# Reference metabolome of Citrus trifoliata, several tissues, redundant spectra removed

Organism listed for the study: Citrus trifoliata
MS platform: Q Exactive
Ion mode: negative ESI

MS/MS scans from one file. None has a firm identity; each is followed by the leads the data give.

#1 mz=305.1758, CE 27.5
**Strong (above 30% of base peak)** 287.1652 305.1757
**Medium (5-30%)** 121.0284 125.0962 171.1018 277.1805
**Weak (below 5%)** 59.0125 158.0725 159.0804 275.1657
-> Neutral losses: H2O to 287.1652, CO to 277.1805, CH2O to 275.1657. Small ions: 158.0725 C9H8N3-. Formula: undetermined. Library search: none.

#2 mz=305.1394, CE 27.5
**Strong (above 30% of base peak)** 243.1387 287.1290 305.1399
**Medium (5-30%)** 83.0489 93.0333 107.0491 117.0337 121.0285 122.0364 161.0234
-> Neutral losses: H2O to 287.1290. Small ions: 122.0364 C5H4N3O-. Formula: undetermined. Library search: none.

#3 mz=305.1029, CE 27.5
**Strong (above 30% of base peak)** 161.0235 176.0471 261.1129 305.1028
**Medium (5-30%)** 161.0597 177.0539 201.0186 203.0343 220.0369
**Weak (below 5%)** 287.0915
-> Likely formula C16H18O6 ([M-H]-, ion C16H17O6-).
